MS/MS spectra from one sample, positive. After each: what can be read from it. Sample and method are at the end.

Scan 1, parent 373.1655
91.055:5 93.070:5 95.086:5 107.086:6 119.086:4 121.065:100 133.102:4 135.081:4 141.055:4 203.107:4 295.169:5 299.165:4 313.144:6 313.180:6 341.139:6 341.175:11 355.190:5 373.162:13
Best ion formula, uncertain: C21H25O6+. The call may need more than this one scan. It comes off at 5.2 min.
Fragment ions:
373.162: C21H25O6+ (precursor)
341.139: C20H21O5+ (CH4O lost)
313.144: C19H21O4+ (C2H4O2 lost)
299.165: C19H23O3+ (C2H2O3 lost)
295.169: C20H23O2+ (CH2O4 lost)
133.102: C10H13+
121.065: C8H9O+
107.086: C8H11+
95.086: C7H11+
93.070: C7H9+
91.055: C7H7+

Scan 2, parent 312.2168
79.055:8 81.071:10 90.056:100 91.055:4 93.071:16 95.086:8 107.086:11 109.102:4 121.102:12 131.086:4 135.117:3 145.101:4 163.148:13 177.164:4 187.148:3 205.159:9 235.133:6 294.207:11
C17H30NO4+; most likely C17H29NO4 as [M+H]+. No structure assigned. It comes off at 5.2 min.
Fragment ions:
294.207: C17H28NO3+ (H2O lost)
235.133: C14H19O3+ (C3H11NO lost)
205.159: C14H21O+ (C3H9NO3 lost)
177.164: C13H21+ (C4H9NO4 lost)
163.148: C12H19+ (C5H11NO4 lost)
121.102: C9H13+ (C8H17NO4 lost)
107.086: C8H11+
95.086: C7H11+
93.071: C7H9+
90.056: C3H8NO2+
81.071: C6H9+
79.055: C6H7+

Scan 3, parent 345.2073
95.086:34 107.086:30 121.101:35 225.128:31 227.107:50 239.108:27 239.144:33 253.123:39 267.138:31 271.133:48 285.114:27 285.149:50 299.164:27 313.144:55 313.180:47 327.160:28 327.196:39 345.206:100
Best ion formula, uncertain: C21H29O4+. It comes off at 5.2 min.
Fragment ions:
345.206: C21H29O4+ (precursor)
327.196: C21H27O3+ (H2O lost)
313.180: C20H25O3+ (CH4O lost)
299.164: C19H23O3+ (C2H6O lost)
285.149: C18H21O3+ (C3H8O lost)
271.133: C17H19O3+ (C4H10O lost)
267.138: C18H19O2+ (C3H10O2 lost)
239.144: C17H19O+ (C4H10O3 lost)
227.107: C15H15O2+ (C6H14O2 lost)
225.128: C16H17O+ (C5H12O3 lost)
121.101: C9H13+
107.086: C8H11+
95.086: C7H11+

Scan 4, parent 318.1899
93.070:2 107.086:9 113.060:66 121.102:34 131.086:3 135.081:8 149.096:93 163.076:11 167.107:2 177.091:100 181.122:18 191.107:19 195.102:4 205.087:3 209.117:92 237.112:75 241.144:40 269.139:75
C15H28NO6+; most likely C15H24O6 as [M+NH4]+. No structure assigned. It comes off at 5.3 min.
Fragment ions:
269.139: C14H21O5+ (CH7NO lost)
241.144: C13H21O4+ (C2H7NO2 lost)
237.112: C13H17O4+ (C2H11NO2 lost)
209.117: C12H17O3+ (C3H11NO3 lost)
191.107: C12H15O2+ (C3H13NO4 lost)
181.122: C11H17O2+ (C4H11NO4 lost)
163.076: C10H11O2+ (C5H17NO4 lost)
149.096: C10H13O+ (C5H15NO5 lost)
135.081: C9H11O+ (C6H17NO5 lost)
121.102: C9H13+ (C6H15NO6 lost)
113.060: C6H9O2+
107.086: C8H11+

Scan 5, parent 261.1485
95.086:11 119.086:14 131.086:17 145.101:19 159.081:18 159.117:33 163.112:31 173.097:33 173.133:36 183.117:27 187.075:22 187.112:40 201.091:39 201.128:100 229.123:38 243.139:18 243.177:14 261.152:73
Losses from the precursor: H2O to 243.139, CH4O to 229.123, C2H4O2 to 201.128. Fragments with one fitting formula: 173.133 C13H17+, 159.117 C12H15+, 145.101 C11H13+, 131.086 C10H11+, 119.086 C9H11+, 95.086 C7H11+. No confident formula. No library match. It comes off at 5.3 min.

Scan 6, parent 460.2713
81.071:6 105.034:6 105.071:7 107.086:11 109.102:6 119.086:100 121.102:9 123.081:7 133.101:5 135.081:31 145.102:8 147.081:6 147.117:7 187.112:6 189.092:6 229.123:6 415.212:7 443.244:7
Best ion formula, uncertain: C26H38NO6+. A better scan would help confirm this. It comes off at 5.3 min.
Fragment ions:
443.244: C26H35O6+ (NH3 lost)
415.212: C24H31O6+ (C2H7N lost)
229.123: C15H17O2+
189.092: C12H13O2+
187.112: C13H15O+
147.117: C11H15+
147.081: C10H11O+
145.102: C11H13+
135.081: C9H11O+
133.101: C10H13+
123.081: C8H11O+
121.102: C9H13+
119.086: C9H11+
109.102: C8H13+
107.086: C8H11+
105.071: C8H9+
105.034: C7H5O+
81.071: C6H9+

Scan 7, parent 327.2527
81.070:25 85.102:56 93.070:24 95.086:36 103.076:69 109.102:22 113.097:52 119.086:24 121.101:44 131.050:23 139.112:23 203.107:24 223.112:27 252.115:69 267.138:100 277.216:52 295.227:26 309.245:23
C19H35O4+; most likely C19H34O4 as [M+H]+. No structure assigned. It comes off at 5.3 min.
Fragment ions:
309.245: C19H33O3+ (H2O lost)
295.227: C18H31O3+ (CH4O lost)
277.216: C18H29O2+ (CH6O2 lost)
139.112: C9H15O+ (C10H20O3 lost)
131.050: C9H7O+ (C10H28O3 lost)
121.101: C9H13+
119.086: C9H11+
113.097: C7H13O+
109.102: C8H13+
103.076: C5H11O2+
95.086: C7H11+
93.070: C7H9+
85.102: C6H13+
81.070: C6H9+

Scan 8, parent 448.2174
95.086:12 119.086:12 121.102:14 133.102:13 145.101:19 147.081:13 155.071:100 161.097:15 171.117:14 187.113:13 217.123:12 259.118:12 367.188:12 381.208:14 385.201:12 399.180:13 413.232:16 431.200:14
Fragments with one fitting formula: 145.101 C11H13+, 133.102 C10H13+, 121.102 C9H13+, 119.086 C9H11+, 95.086 C7H11+. No confident formula. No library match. It comes off at 5.4 min.

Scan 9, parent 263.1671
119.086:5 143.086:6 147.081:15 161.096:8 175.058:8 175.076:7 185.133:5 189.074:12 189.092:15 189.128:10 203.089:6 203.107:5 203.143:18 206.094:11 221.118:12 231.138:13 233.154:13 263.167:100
No confident formula. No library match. It comes off at 5.4 min.

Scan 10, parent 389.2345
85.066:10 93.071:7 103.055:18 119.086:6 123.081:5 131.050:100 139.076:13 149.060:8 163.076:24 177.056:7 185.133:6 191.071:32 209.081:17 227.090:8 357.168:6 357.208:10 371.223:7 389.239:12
Best ion formula, uncertain: C23H33O5+. A better scan would help confirm this. It comes off at 5.4 min.
Fragment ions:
371.223: C23H31O4+ (H2O lost)
357.208: C22H29O4+ (CH4O lost)
209.081: C11H13O4+ (C12H20O lost)
191.071: C11H11O3+ (C12H22O2 lost)
185.133: C14H17+
177.056: C10H9O3+
163.076: C10H11O2+
149.060: C9H9O2+
139.076: C8H11O2+
131.050: C9H7O+
123.081: C8H11O+
119.086: C9H11+
103.055: C8H7+
93.071: C7H9+
85.066: C5H9O+

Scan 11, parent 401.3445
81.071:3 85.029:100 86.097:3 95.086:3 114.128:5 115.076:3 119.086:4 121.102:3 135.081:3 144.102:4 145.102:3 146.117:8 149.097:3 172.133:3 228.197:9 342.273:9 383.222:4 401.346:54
Fragments with one fitting formula: 114.128 C7H16N+, 85.029 C4H5O2+. No confident formula. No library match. It comes off at 5.4 min.

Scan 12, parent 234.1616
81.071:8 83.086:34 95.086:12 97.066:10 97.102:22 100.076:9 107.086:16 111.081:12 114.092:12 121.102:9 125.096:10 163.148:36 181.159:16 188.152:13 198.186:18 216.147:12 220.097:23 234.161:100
Losses from the precursor: HCl to 198.186. Fragments with one fitting formula: 163.148 C12H19+, 121.102 C9H13+, 114.092 C6H12NO+, 111.081 C7H11O+, 107.086 C8H11+, 100.076 C5H10NO+, 97.102 C7H13+, 97.066 C6H9O+, 95.086 C7H11+, 83.086 C6H11+, 81.071 C6H9+. No confident formula. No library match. It comes off at 5.4 min.

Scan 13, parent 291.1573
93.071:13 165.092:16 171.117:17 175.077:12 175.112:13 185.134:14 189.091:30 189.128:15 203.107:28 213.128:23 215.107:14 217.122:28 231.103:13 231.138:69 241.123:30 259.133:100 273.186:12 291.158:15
C17H23O4+; most likely C17H22O4 as [M+H]+. No structure assigned. It comes off at 5.4 min.
Possible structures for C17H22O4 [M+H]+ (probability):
COC(=O)CCC(C)=CCC1=C(C)C(=O)C(C)=C(C)C1=O: 25%
CC(=CCCC(=O)O)CCC1=C(C)C(=O)C(C)=C(C)C1=O: 5%
COC(=O)C1CCC(C2=C(C)C(=O)C(C)=C(C)C2=O)CC1: 4%
other: 66%
Fragment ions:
291.158: C17H23O4+ (precursor)
259.133: C16H19O3+ (CH4O lost)
241.123: C16H17O2+ (CH6O2 lost)
231.138: C15H19O2+ (C2H4O2 lost)
231.103: C14H15O3+ (C3H8O lost)
217.122: C14H17O2+ (C3H6O2 lost)
215.107: C14H15O2+ (C3H8O2 lost)
213.128: C15H17O+ (C2H6O3 lost)
203.107: C13H15O2+ (C4H8O2 lost)
189.128: C13H17O+ (C4H6O3 lost)
189.091: C12H13O2+ (C5H10O2 lost)
185.134: C14H17+ (C3H6O4 lost)
175.112: C12H15O+ (C5H8O3 lost)
175.077: C11H11O2+ (C6H12O2 lost)
171.117: C13H15+ (C4H8O4 lost)
165.092: C10H13O2+ (C7H10O2 lost)
93.071: C7H9+ (C10H14O4 lost)

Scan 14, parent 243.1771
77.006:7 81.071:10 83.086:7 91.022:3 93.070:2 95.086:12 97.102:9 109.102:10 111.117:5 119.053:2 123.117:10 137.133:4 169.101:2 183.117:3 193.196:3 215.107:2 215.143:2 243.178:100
C14H27OS+; most likely C14H26OS as [M+H]+. No structure assigned. It comes off at 5.5 min.
Fragment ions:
243.178: C14H27OS+ (precursor)
193.196: C14H25+ (H2OS lost)
137.133: C10H17+ (C4H10OS lost)
123.117: C9H15+ (C5H12OS lost)
119.053: C5H11OS+ (C9H16 lost)
111.117: C8H15+ (C6H12OS lost)
109.102: C8H13+ (C6H14OS lost)
97.102: C7H13+ (C7H14OS lost)
95.086: C7H11+ (C7H16OS lost)
93.070: C7H9+ (C7H18OS lost)
91.022: C3H7OS+ (C11H20 lost)
83.086: C6H11+ (C8H16OS lost)
81.071: C6H9+ (C8H18OS lost)
77.006: C2H5OS+ (C12H22 lost)

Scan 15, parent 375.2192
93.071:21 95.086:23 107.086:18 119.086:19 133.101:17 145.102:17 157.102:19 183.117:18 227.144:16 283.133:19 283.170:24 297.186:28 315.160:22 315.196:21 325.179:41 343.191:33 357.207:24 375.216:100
Ion formula C22H31O5+; adduct and structure open. It comes off at 5.5 min.
Fragment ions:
375.216: C22H31O5+ (precursor)
357.207: C22H29O4+ (H2O lost)
343.191: C21H27O4+ (CH4O lost)
315.196: C20H27O3+ (C2H4O2 lost)
315.160: C19H23O4+ (C3H8O lost)
297.186: C20H25O2+ (C2H6O3 lost)
283.170: C19H23O2+ (C3H8O3 lost)
227.144: C16H19O+ (C6H12O4 lost)
183.117: C14H15+ (C8H16O5 lost)
157.102: C12H13+
145.102: C11H13+
133.101: C10H13+
119.086: C9H11+
107.086: C8H11+
95.086: C7H11+
93.071: C7H9+

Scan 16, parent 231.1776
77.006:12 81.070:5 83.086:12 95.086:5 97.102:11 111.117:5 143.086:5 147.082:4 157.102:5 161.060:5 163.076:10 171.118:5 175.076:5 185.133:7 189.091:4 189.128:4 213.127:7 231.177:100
Ion formula C13H27OS+; adduct and structure open. A better scan would help confirm this. It comes off at 5.6 min.

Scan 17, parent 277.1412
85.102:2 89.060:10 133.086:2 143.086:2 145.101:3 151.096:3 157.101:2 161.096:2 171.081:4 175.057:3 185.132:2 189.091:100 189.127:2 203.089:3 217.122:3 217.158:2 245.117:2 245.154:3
Fragments with one fitting formula: 89.060 C4H9O2+. No confident formula. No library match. It comes off at 5.7 min.

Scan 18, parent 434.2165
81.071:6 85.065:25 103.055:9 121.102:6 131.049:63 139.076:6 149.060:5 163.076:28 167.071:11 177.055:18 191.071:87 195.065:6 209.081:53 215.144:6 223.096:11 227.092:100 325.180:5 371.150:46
Tentative formulas, best first: C23H32NO7+ (score 0.66, explains 100%). Assuming C23H32NO7+: assigned ions: 371.150 C21H23O6+, 325.180 C21H25O3+, 227.092 C11H15O5+, 223.096 C12H15O4+, 215.144 C15H19O+, 209.081 C11H13O4+, 195.065 C10H11O4+, 191.071 C11H11O3+, 177.055 C10H9O3+, 167.071 C9H11O3+, 163.076 C10H11O2+, 149.060 C9H9O2+, 139.076 C8H11O2+, 131.049 C9H7O+, 121.102 C9H13+, 103.055 C8H7+, 85.065 C5H9O+, 81.071 C6H9+. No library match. It comes off at 5.7 min.

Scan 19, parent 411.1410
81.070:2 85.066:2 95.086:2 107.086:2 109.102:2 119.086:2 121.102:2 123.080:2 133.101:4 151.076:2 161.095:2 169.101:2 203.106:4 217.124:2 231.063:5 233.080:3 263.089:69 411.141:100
C21H24NaO7+; most likely C21H24O7 as [M+Na]+. No structure assigned. It comes off at 5.7 min.
Fragment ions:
411.141: C21H24NaO7+ (precursor)
263.089: C12H16NaO5+ (C9H8O2 lost)
231.063: C11H12NaO4+ (C10H12O3 lost)
133.101: C10H13+

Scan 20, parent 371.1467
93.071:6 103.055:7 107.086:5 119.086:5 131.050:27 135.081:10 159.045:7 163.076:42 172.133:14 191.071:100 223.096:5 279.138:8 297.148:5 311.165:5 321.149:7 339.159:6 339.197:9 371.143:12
Best ion formula, uncertain: C21H23O6+. A better scan would help confirm this. It comes off at 5.7 min.
Fragment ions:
279.138: C19H19O2+ (C2H4O4 lost)
191.071: C11H11O3+ (C10H12O3 lost)
163.076: C10H11O2+
159.045: C10H7O2+
135.081: C9H11O+
131.050: C9H7O+
119.086: C9H11+
107.086: C8H11+
103.055: C8H7+
93.071: C7H9+

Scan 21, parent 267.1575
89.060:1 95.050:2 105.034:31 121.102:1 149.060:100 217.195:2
[M+H]+ of C15H22O4; best candidate, uncertain: 2-(2-butoxyethoxy)ethyl benzoate, CCCCOCCOCCOC(=O)c1ccccc1. It comes off at 5.7 min.
Possible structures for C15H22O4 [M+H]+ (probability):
2-(2-butoxyethoxy)ethyl benzoate, CCCCOCCOCCOC(=O)c1ccccc1: 70%
other: 30%
Fragment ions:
149.060: C9H9O2+ (C6H14O2 lost)
105.034: C7H5O+ (C8H18O3 lost)

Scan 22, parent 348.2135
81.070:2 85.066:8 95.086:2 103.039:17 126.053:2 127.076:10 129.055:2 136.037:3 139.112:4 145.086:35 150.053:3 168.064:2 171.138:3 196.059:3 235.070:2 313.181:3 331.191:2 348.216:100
Fragments with one fitting formula: 103.039 C4H7O3+, 85.066 C5H9O+, 81.070 C6H9+. No confident formula. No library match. It comes off at 5.8 min.

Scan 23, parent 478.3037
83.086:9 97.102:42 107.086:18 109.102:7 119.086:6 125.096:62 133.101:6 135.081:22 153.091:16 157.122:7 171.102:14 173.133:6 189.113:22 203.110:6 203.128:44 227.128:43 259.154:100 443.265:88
Best ion formula, uncertain: C23H44NO9+. It comes off at 5.8 min.
Fragment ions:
443.265: C23H39O8+ (H2O + NH3 lost)
259.154: C13H23O5+
227.128: C12H19O4+
203.128: C10H19O4+
189.113: C9H17O4+
173.133: C13H17+
171.102: C9H15O3+
157.122: C9H17O2+
153.091: C9H13O2+
135.081: C9H11O+
133.101: C10H13+
125.096: C8H13O+
119.086: C9H11+
109.102: C8H13+
107.086: C8H11+
97.102: C7H13+
83.086: C6H11+

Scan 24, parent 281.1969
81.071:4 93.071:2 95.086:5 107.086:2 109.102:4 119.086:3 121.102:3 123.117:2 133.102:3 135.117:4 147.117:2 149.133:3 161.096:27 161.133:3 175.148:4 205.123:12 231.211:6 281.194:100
Fragments with one fitting formula: 81.071 C6H9+. Tentative formulas, best first: C14H25N4O2+ (score 0.39, explains 94%). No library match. It comes off at 5.8 min.

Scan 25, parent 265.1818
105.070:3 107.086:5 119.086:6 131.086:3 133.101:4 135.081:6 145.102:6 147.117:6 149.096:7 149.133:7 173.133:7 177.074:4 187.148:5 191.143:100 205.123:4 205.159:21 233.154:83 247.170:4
C16H25O3+; most likely C16H24O3 as [M+H]+. No structure assigned. It comes off at 5.9 min.
Fragment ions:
233.154: C15H21O2+ (CH4O lost)
205.159: C14H21O+ (C2H4O2 lost)
191.143: C13H19O+ (C3H6O2 lost)
187.148: C14H19+ (C2H6O3 lost)
173.133: C13H17+ (C3H8O3 lost)
149.133: C11H17+ (C5H8O3 lost)
149.096: C10H13O+ (C6H12O2 lost)
147.117: C11H15+ (C5H10O3 lost)
145.102: C11H13+ (C5H12O3 lost)
135.081: C9H11O+ (C7H14O2 lost)
133.101: C10H13+ (C6H12O3 lost)
119.086: C9H11+ (C7H14O3 lost)
107.086: C8H11+ (C8H14O3 lost)

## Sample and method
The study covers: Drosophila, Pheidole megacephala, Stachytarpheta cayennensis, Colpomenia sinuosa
Acquired on: Q Exactive
This injection: latitude and longitude as deposited: 21.62 N, 158.02 W; extract: methanol (100%); method: C18 reverse phase, positive mode, Q Exactive; material: seawater dissolved organic matter
Project: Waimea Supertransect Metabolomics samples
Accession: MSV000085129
